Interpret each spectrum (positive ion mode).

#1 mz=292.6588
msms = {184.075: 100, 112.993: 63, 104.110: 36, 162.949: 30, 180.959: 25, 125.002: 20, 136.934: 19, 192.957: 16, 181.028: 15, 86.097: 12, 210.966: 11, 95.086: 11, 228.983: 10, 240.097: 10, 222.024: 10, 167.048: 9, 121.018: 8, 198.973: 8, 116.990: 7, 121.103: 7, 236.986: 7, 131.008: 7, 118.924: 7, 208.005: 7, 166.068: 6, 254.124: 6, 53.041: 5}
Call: Low-mass fragments fit 86.097 C5H12N+. Retention 391 s.

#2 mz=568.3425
msms = {509.264: (100, "C25H43NaO7P+ (loss of C3H9N)"), 510.270: (35, "C25H44NaO7P+•"), 104.110: 29, 184.076: (23, "C12H10NO+"), 146.984: (19, "C4H4O4P+"), 568.343: (10, "C28H52NNaO7P+ precursor"), 465.239: (7, "C23H39NaO6P+ (loss of C5H13NO)"), 511.268: 6, 363.288: 5, 86.098: 5, 364.296: 4, 385.272: 3}
Call: Ion C28H52NNaO7P+, likely [M+Na]+ of C28H52NO7P; structure open. (p = 0.77). Retention 391 s.

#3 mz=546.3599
msms = {184.076: (100, "C12H10NO+"), 104.109: 34, 146.984: (24, "C4H4O4P+"), 339.292: 22, 485.265: 18, 546.357: (13, "C28H53NO7P+ precursor"), 185.079: 7, 544.338: 7, 86.098: 7, 528.347: (7, "C28H51NO6P+ (loss of H2O)"), 125.001: 5, 105.113: 4, 486.268: 3, 340.294: 3}
Call: Best ion formula, uncertain: C28H53NO7P+. This spectrum alone may not be enough to confirm it. (p = 0.63). Retention 392 s.

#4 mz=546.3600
msms = {184.076: (100, "C12H10NO+"), 104.109: 33, 146.984: (31, "C4H4O4P+"), 339.291: (19, "C21H39O3+"), 546.357: (12, "C26H54NNaO7P+ precursor"), 485.262: 11, 86.099: 10, 185.079: 7, 125.001: 7, 258.115: 5, 95.089: 4}
Call: Best ion formula, uncertain: C26H54NNaO7P+. This spectrum alone may not be enough to confirm it. (p = 0.54). Retention 394 s.

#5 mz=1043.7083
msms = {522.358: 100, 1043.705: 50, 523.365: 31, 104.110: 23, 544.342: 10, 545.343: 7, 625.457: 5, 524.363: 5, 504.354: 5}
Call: The ion is C52H105N2O14P2+. Much of the strong signal is not assigned to this ion. Retention 399 s.

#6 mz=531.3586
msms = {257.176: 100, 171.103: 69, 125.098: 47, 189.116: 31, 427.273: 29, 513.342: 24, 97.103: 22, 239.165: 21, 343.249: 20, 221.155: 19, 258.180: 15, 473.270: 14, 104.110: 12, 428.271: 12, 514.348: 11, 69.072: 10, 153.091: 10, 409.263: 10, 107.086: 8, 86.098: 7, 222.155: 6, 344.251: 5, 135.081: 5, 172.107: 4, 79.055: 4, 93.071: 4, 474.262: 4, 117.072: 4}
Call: Precursor loses H2O to 513.342. Low-mass fragments fit 135.081 C9H11O+, 107.086 C8H11+. Retention 402 s.

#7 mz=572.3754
msms = {184.075: (100, "C12H10NO+"), 104.109: 28, 572.371: (17, "C30H55NO7P+ precursor"), 185.078: 7, 554.358: (5, "C30H53NO6P+ (loss of H2O)"), 125.002: 5, 86.100: 4, 166.063: 3, 569.296: 3}
Call: Tentatively the lipid LPC 22:4 (C30H54NO7P, [M+H]+). This spectrum alone may not be enough to confirm it. (p = 0.54). Retention 405 s.

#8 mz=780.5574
msms = {184.076: (100, "C12H10NO+"), 780.551: (29, "C42H80NNaO8P+ precursor"), 146.984: (27, "C4H4O4P+"), 721.475: (22, "C39H71NaO8P+ (loss of C3H9N)"), 597.485: 17, 723.490: (11, "C39H73NaO8P+ (loss of C3H7N)"), 722.477: 10, 598.492: (9, "C33H70NNaO4P+ (loss of C9H10O4)"), 575.507: 6, 599.492: 5, 576.506: 3, 125.001: 3, 600.497: 3}
Call: Best ion formula, uncertain: C42H80NNaO8P+. Likely class: Glycerophospholipids. (p = 0.62). Retention 414 s.

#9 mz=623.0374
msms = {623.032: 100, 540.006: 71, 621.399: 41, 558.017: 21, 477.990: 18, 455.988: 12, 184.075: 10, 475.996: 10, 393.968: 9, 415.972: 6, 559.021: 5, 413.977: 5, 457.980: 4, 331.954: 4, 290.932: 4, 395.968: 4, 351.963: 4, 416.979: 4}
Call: Reads as inorganic or metal-containing ion. A better scan would help confirm this. (p = 0.78). Retention 422 s.

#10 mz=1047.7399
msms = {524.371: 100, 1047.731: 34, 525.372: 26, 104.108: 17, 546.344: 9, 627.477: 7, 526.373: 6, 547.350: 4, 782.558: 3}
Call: The ion is C52H109N2O14P2+. Much of the strong signal is not assigned to this ion. Retention 426 s.

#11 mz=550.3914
msms = {184.075: (100, "C12H10NO+"), 104.109: 23, 550.387: (18, "C28H57NO7P+ precursor"), 532.376: (9, "C28H55NO6P+ (loss of H2O)"), 548.670: 4, 473.302: (4, "C25H46O6P+ (loss of C3H11NO)"), 367.322: 4, 105.110: 4, 87.104: 3, 183.035: 3, 469.193: 3}
Call: Tentatively the lipid LPC 20:1 (C28H56NO7P, [M+H]+). (p = 0.54). Retention 434 s.

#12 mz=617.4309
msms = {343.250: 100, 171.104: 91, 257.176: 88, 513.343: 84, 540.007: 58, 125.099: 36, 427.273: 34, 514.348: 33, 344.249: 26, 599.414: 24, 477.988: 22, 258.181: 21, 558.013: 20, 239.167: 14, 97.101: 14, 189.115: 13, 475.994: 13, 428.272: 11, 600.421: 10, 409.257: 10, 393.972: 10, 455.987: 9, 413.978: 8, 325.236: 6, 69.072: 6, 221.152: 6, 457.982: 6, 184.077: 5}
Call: Precursor loses H2O to 599.414. Low-mass fragments fit 97.101 C7H13+. Retention 445 s.

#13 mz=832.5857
msms = {184.075: (100, "C12H10NO+"), 832.585: (22, "C46H84NNaO8P+ precursor"), 773.511: (20, "C43H75NaO8P+ (loss of C3H9N)"), 575.503: 19, 649.511: 16, 830.569: 16, 502.329: 14, 478.328: 12, 775.516: 11, 185.078: 11, 146.980: 10, 578.266: 9, 86.098: 8, 504.351: 8, 772.492: 8, 576.247: 7, 771.494: 7, 777.539: 7, 780.559: 7, 399.814: 7, 796.506: 7, 774.518: 6, 651.525: 6, 652.541: 6, 503.339: 6, 647.516: 6, 829.026: 5, 627.557: 5}
Call: Best ion formula, uncertain: C46H84NNaO8P+. A better scan would help confirm this. (p = 0.71). Retention 445 s.

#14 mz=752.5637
msms = {184.075: (100, "C12H10NO+"), 361.277: (45, "C26H35N+•"), 392.296: (26, "C27H38NO+"), 752.554: (22, "C43H79NO7P+ precursor"), 725.555: 18, 726.553: (11, "C42H79O7P+•"), 362.275: 11, 611.553: (9, "C38H76O3P+ (loss of C5H3NO4)"), 751.038: 8, 385.275: 8, 694.514: (8, "C40H73NO6P+ (loss of C3H6O)"), 750.043: 7, 750.539: 7, 393.302: 6, 612.544: (5, "C37H75NO3P+ (loss of C6H4O4)"), 189.162: 5, 365.261: 5, 749.537: 4, 271.243: 4, 364.262: 4, 694.456: 4, 701.480: 3}
Call: Best ion formula, uncertain: C43H79NO7P+. Likely class: Glycerophospholipids. (p = 0.56). Retention 456 s.

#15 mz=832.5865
msms = {184.075: (100, "C12H10NO+"), 832.578: (22, "C46H84NNaO8P+ precursor"), 773.522: 18, 649.518: 17, 575.503: 17, 146.983: (16, "C4H4O4P+"), 775.519: 14, 651.526: 10, 830.563: 9, 647.495: 7, 771.490: 7, 774.520: 6, 479.336: 5, 577.521: 4, 780.558: 4, 776.531: 4, 627.537: 4, 629.542: 3, 652.613: 3, 502.333: 3, 650.532: 3, 776.591: 3}
Call: Best ion formula, uncertain: C46H84NNaO8P+. A better scan would help confirm this. (p = 0.69). Retention 459 s.

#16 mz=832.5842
msms = {184.076: (100, "C12H10NO+"), 832.580: (32, "C46H84NNaO8P+ precursor"), 146.984: (21, "C4H4O4P+"), 830.565: 19, 773.509: (17, "C43H75NaO8P+ (loss of C3H9N)"), 649.518: 16, 775.527: 13, 575.507: 13, 651.531: 12, 185.082: 8, 650.513: 7, 774.510: 7, 647.493: 6, 502.330: (6, "C26H49NO6P+"), 771.472: 5, 780.540: 5, 776.570: 5, 629.534: 4, 478.325: 4, 203.167: 4, 502.497: 3, 299.195: 3, 648.491: 3, 815.565: 3, 479.724: 3, 337.210: 3, 776.523: 3}
Call: Best ion formula, uncertain: C46H84NNaO8P+. Likely class: Glycerophospholipids. A better scan would help confirm this. (p = 0.72). Retention 472 s.

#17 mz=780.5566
msms = {184.075: (100, "C12H10NO+"), 146.984: (15, "C4H4O4P+"), 780.551: (12, "C42H80NNaO8P+ precursor"), 597.485: 9, 721.478: (9, "C39H71NaO8P+ (loss of C3H9N)"), 723.491: (6, "C39H73NaO8P+ (loss of C3H7N)"), 599.501: 5, 86.098: 5, 185.078: 4, 722.477: 4, 598.490: 3}
Call: Best ion formula, uncertain: C42H80NNaO8P+. (p = 0.62). Retention 477 s.

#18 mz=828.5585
msms = {184.075: (100, "C12H10NO+"), 146.982: (22, "C2H5NaO4P+"), 647.500: 17, 645.494: 17, 773.513: 16, 86.099: 16, 649.521: (13, "C43H69O4+ (loss of C3H11NNaO4P)"), 771.500: 12, 650.516: (9, "C42H68NO4+ (loss of C4H12NaO4P)"), 774.540: 8, 769.485: 7, 770.471: (6, "C42H70NNaO8P+ (loss of C4H10)"), 651.538: 6, 371.762: 6, 478.325: (6, "C22H50NNaO6P+"), 337.206: 5, 775.511: 5, 524.306: 5, 814.550: 5, 503.338: 4, 575.502: 4, 666.480: 4, 648.504: 4, 772.498: 4, 186.126: (4, "C11H17NNa+"), 629.560: 4}
Call: Best ion formula, uncertain: C46H80NNaO8P+. A better scan would help confirm this. (p = 0.76). Retention 482 s.

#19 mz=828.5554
msms = {184.074: (100, "C5H15NO4P+"), 146.982: (20, "C2H5NaO4P+"), 645.489: (18, "C43H65O4+ (loss of C3H15NNaO4P)"), 773.497: (17, "C42H73NNaO8P+•"), 649.512: 15, 647.494: 15, 185.081: (14, "C9H13O4+"), 771.495: (14, "C43H73NaO8P+ (loss of C3H7N)"), 769.480: (10, "C43H71NaO8P+ (loss of C3H9N)"), 646.503: 8, 648.514: 7, 86.098: 7, 826.504: 6, 770.487: 6, 824.659: 5, 650.522: (5, "C37H74NNaO4P+ (loss of C9H6O4)"), 627.535: 4, 625.513: 4, 774.587: 4, 651.534: 4, 725.570: 4, 526.322: 4, 313.265: 3, 471.310: 3, 772.499: 3, 577.509: 3}
Call: Best ion formula, uncertain: C46H80NNaO8P+. (p = 0.79). Retention 487 s.

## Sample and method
Organism or sample type: Homo sapiens
Mass spectrometer: maXis
Run details: material: blood serum; clinical group: inflammatory bowel disease
Dataset: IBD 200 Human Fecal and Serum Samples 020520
